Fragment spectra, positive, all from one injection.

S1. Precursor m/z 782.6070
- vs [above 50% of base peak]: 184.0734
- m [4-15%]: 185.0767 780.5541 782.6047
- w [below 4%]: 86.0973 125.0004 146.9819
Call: Tentative composition C45H85NO7P+. Retention 1099 s.
Peak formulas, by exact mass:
- 782.6047 C45H85NO7P+ precursor
- 184.0734 C5H15NO4P+

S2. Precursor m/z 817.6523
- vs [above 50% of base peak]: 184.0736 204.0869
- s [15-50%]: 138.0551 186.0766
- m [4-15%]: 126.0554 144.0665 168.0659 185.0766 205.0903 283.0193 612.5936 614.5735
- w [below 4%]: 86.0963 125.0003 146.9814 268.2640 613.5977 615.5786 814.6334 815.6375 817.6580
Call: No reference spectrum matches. Formula: undetermined. Low-mass fragments fit 168.0659 C8H10NO3+, 138.0551 C7H8NO2+, 126.0554 C6H8NO2+. Retention 1305 s.

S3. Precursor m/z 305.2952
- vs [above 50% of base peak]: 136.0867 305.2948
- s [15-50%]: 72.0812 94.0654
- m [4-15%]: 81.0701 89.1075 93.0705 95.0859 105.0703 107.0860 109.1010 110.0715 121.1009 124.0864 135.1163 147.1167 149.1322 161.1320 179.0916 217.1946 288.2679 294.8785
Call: Tentative composition C20H37N2+. Retention 1325 s.
Peak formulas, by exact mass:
- 305.2948 C20H37N2+ precursor
- 288.2679 C20H34N+
- 217.1946 C16H25+
- 161.1320 C12H17+
- 149.1322 C11H17+
- 147.1167 C11H15+
- 135.1163 C10H15+
- 121.1009 C9H13+
- 109.1010 C8H13+
- 107.0860 C8H11+
- 105.0703 C8H9+
- 95.0859 C7H11+
- 94.0654 C6H8N+
- 93.0705 C7H9+
- 89.1075 C4H13N2+
- 81.0701 C6H9+
- 72.0812 C4H10N+

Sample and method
Species: Verongula (sponge)
Study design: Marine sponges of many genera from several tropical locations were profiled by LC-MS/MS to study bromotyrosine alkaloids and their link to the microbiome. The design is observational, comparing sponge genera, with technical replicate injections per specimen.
Setting: Florida Keys
Method: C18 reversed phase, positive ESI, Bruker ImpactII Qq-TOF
Material: frozen sponge tissue
Extract: dichloromethane-methanol (1:1)
Title: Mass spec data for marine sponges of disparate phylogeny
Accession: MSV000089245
